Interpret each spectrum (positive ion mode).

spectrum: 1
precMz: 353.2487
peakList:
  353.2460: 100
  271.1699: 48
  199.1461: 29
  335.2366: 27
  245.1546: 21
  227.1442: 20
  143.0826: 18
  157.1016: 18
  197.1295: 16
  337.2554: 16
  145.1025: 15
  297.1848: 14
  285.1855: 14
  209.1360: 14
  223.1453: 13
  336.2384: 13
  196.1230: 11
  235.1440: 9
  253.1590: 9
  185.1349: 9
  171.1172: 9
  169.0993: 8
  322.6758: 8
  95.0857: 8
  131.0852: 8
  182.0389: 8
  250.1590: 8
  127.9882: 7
Tentative composition C24H33O2+. It comes off at 4.2 min.

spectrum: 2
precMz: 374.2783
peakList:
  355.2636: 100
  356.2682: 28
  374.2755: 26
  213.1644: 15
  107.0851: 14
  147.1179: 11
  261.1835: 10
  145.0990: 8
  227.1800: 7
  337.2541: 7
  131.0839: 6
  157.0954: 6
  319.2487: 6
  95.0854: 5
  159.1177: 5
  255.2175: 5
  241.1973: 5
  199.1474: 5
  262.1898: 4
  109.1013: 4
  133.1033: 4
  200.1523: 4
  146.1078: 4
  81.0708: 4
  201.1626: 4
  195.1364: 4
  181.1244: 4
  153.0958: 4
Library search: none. Formula candidates: C22H36N3O2+ (score 0.34, explains 73%). Fragments with one fitting formula: 159.1177 C12H15+, 147.1179 C11H15+, 95.0854 C7H11+. It comes off at 3.9 min.

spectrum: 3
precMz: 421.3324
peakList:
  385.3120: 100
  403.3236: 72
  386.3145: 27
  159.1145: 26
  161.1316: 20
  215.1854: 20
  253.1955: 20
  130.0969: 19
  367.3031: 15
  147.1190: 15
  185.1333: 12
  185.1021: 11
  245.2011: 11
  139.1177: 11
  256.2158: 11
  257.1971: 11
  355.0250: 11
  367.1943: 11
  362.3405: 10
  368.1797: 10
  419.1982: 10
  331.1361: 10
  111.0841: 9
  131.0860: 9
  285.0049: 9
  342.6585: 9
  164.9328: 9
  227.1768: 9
Composition C26H45O4+; not identified further. It comes off at 4.5 min.

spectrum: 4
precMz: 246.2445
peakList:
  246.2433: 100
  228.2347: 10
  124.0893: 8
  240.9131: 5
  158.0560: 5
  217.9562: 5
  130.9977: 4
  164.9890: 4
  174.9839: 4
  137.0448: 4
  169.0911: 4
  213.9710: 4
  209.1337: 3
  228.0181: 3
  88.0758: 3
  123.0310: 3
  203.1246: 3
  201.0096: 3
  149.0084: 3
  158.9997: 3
Tentative composition C14H32NO2+. This scan alone may not settle the call. It comes off at 3.9 min.

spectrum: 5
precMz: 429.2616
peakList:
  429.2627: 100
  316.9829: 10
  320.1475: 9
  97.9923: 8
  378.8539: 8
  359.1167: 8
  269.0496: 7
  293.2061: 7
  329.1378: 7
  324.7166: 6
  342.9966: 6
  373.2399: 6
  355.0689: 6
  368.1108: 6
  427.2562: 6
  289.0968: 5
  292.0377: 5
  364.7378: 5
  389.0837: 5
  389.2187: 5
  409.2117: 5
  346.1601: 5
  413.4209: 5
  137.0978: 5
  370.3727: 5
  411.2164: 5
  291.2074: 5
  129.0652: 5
Tentative composition C24H38NaO5+. This scan alone may not settle the call. It comes off at 4.2 min.

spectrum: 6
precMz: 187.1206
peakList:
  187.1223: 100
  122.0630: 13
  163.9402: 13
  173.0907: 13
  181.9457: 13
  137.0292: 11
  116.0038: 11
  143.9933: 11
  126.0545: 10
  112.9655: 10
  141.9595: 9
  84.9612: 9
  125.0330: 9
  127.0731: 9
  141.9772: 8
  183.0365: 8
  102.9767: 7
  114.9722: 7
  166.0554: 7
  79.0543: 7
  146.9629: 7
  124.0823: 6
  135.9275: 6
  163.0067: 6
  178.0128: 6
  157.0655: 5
Composition C10H16N2Na+; not identified further. This ion alone may not settle the call. It comes off at 4.1 min.

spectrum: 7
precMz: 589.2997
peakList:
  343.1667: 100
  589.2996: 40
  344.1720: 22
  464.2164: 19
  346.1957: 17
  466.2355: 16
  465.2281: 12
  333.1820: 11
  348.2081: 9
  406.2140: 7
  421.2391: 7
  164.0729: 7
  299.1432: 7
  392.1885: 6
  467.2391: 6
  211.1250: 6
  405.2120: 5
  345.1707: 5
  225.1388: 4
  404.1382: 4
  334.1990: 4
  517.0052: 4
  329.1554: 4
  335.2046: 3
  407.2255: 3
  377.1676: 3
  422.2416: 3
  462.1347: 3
[M+H]+ of C33H40N4O6; best candidate, uncertain: C=CC1=C(C)C(CC2=NC(=Cc3[nH]c(CC4NC(=O)C(C)=C4CC)c(C)c3CCC(=O)O)C(CCC(=O)O)=C2C)NC1=O. Class: Tetrapyrroles and derivatives. It comes off at 4.1 min.
Peaks:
  211.1250 C14H15N2+
  225.1388 C15H17N2+
  299.1432 C22H19O+
  333.1820 C18H25N2O4+
  343.1667 C19H23N2O4+
  346.1957 C15H28N3O6+
  348.2081 C22H26N3O+
  392.1885 C24H26NO4+
  405.2120 C20H29N4O5+
  406.2140 C24H28N3O3+
  464.2164 C26H30N3O5+
  465.2281 C28H33O6+
  589.2996 precursor
Chance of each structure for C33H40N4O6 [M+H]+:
  C=CC1=C(C)C(CC2=NC(=Cc3[nH]c(CC4NC(=O)C(C)=C4CC)c(C)c3CCC(=O)O)C(CCC(=O)O)=C2C)NC1=O: 0.52
  not listed: 0.48

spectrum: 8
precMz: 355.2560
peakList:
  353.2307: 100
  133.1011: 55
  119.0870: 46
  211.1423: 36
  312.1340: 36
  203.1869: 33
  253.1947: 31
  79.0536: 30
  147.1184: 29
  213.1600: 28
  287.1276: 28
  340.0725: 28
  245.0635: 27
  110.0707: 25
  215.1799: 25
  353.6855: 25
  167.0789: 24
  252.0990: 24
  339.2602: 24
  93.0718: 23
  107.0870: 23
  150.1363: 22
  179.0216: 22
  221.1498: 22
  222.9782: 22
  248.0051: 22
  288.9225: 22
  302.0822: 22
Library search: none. No confident formula. Fragments with one fitting formula: 147.1184 C11H15+, 119.0870 C9H11+, 107.0870 C8H11+. It comes off at 4.0 min.

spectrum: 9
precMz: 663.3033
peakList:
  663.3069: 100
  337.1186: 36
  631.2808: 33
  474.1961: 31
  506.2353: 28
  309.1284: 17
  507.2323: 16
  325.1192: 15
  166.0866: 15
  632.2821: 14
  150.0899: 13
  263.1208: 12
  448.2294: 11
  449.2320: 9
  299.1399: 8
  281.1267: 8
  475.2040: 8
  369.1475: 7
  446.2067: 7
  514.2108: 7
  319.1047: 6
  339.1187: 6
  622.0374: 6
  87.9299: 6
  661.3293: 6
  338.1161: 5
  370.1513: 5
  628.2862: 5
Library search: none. No confident formula. Neutral losses: CH4O to 631.2808. It comes off at 3.9 min.

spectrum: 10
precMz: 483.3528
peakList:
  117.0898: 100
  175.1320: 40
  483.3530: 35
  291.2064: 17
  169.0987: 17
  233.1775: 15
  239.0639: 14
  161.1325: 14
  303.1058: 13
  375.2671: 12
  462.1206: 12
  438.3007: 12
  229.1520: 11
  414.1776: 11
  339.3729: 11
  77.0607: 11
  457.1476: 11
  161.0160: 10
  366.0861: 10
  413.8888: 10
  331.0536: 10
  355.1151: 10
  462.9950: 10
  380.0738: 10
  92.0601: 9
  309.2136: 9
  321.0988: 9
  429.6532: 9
Tentative composition C24H51O9+. It comes off at 4.2 min.

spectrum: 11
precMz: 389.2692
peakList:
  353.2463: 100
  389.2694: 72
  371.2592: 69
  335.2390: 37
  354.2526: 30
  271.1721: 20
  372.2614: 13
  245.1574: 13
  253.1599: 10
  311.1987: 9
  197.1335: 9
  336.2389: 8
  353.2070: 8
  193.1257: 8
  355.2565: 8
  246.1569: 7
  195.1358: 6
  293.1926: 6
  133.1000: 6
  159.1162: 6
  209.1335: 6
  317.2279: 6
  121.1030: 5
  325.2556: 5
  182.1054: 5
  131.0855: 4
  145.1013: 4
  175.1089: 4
[M+H-H2O]+ of C24H38O5; best candidate, uncertain: 7-Ketodeoxycholic acid, CC(CCC(=O)O)C1CCC2C3C(=O)CC4CC(O)CCC4(C)C3CC(O)C12C. Class: Steroids and steroid derivatives. It comes off at 4.2 min.
Peaks:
  131.0855 C10H11+
  145.1013 C11H13+
  159.1162 C12H15+
  197.1335 C15H17+
  209.1335 C16H17+
  271.1721 C18H23O2+
  293.1926 C21H25O+ (C3H12O3 lost)
  317.2279 C24H29+ (H8O4 lost)
  325.2556 C23H33O+ (CH2O2 + H2O lost)
  335.2390 C24H31O+ (3 H2O lost)
  353.2463 C24H33O2+ (2 H2O lost)
  371.2592 C24H35O3+ (H2O lost)
  389.2694 precursor
Chance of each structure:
  7-Ketodeoxycholic acid, CC(CCC(=O)O)C1CCC2C3C(=O)CC4CC(O)CCC4(C)C3CC(O)C12C as [M+H-H2O]+: 0.69
  CC(CCC(=O)O)C1CCC2C3=CCC4CC(O)CCC4(C)C3=CC(O)C21C as [M+H]+: 0.04
  not listed: 0.27

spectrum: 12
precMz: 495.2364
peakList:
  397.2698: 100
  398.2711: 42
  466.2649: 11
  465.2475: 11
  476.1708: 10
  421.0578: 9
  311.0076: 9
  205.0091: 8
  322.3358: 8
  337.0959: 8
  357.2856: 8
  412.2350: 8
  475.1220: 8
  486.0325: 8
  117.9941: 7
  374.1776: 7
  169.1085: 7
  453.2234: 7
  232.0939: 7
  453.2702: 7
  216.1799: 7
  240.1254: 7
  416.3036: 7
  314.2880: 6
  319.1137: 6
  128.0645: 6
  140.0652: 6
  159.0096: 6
Likely formula C24H40O7S ([M+Na]+, ion C24H40NaO7S+). This scan alone may not settle the call. It comes off at 4.4 min.
Peaks:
  159.0096 C4H8NaO3S+
  319.1137 C15H20NaO6+
  397.2698 C24H38NaO3+ (H2O4S lost)
Chance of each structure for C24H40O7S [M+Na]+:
  CC(CCC(=O)O)C1CCC2C3CCC4CC(OS(=O)(=O)O)CCC4(C)C3CC(O)C12C: 0.18
  Chenodeoxycholic acid sulfate, CC(CCC(=O)O)C1CCC2C3C(OS(=O)(=O)O)CC4CC(O)CCC4(C)C3CCC12C: 0.04
  deoxycholic acid 12-sulfate, CC(CCC(=O)O)C1CCC2C3CCC4CC(O)CCC4(C)C3CC(OS(=O)(=O)O)C12C: 0.04
  not listed: 0.74

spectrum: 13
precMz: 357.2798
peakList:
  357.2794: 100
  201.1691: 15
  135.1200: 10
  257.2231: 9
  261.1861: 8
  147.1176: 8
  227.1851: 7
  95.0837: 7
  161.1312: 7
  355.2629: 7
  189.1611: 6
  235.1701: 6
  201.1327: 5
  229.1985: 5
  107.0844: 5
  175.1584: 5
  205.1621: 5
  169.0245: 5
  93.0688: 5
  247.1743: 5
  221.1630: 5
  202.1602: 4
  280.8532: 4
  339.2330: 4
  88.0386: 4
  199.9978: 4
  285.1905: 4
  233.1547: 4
Tentative composition C24H37O2+. It comes off at 4.3 min.

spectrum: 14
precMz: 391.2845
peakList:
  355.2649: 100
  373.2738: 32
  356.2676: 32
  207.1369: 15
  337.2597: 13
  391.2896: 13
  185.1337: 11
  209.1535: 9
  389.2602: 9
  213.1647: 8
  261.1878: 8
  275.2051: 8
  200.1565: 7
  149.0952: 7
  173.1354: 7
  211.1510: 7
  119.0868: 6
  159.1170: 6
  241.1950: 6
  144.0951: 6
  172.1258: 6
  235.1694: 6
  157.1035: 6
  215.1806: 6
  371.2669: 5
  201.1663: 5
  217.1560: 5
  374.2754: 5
[M+H-H2O]+ of C24H40O5; probably cholic acid, CC(CCC(=O)O)C1CCC2C3C(O)CC4CC(O)CCC4(C)C3CC(O)C12C or a near isomer. Class: Steroids and steroid derivatives. It comes off at 3.9 min.
Peaks:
  119.0868 C9H11+
  159.1170 C12H15+
  185.1337 C14H17+
  207.1369 C13H19O2+
  209.1535 C13H21O2+
  213.1647 C16H21+
  215.1806 C16H23+
  235.1694 C15H23O2+
  241.1950 C18H25+
  261.1878 C17H25O2+
  355.2649 C24H35O2+ (2 H2O lost)
  373.2738 C24H37O3+ (H2O lost)
  391.2896 precursor
Chance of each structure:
  7alpha-hydroxy-3-oxo-5beta-cholan-24-oate, CC(CCC(=O)O)C1CCC2C3C(O)CC4CC(=O)CCC4(C)C3CCC12C as [M+H]+: 0.16
  3beta-Hydroxy-11-oxo-5beta-cholan-24-oic Acid, CC(CCC(=O)O)C1CCC2C3CCC4CC(O)CCC4(C)C3C(=O)CC12C as [M+H]+: 0.09
  cholic acid, CC(CCC(=O)O)C1CCC2C3C(O)CC4CC(O)CCC4(C)C3CC(O)C12C as [M+H-H2O]+: 0.07
  CC(CCC(=O)O)C1CCC2C3C(O)CC4CC(O)CCC4(C)C3C(O)CC12C as [M+H-H2O]+: 0.05
  6a,12a-Dihydroxylithocholic acid, CC(CCC(=O)O)C1CCC2C3CC(O)C4CC(O)CCC4(C)C3CC(O)C12C as [M+H-H2O]+: 0.04
  not listed: 0.59

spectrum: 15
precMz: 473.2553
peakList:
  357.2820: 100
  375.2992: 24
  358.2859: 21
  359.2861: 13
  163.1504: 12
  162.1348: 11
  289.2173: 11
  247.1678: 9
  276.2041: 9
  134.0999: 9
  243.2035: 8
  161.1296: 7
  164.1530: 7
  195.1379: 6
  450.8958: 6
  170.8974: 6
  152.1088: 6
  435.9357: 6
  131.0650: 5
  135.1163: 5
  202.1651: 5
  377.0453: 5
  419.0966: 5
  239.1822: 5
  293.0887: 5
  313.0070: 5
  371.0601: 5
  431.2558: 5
Likely formula C24H40O7S ([M+H]+, ion C24H41O7S+). Class: Steroids and steroid derivatives. It comes off at 4.4 min.
Peaks:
  135.1163 C10H15+
  195.1379 C12H19O2+
  239.1822 C15H27S+
  289.2173 C19H29O2+
  357.2820 C21H41O2S+

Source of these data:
Organism or sample type: Homo sapiens
Mass spectrometer: impact
Sample metadata: time: day 24; method: C18 reverse phase, ESI positive, Maxis Impact HD; clinical group: healthy; material: feces; extract: ethanol-water (9:1)
Project: Malawi Legume Study
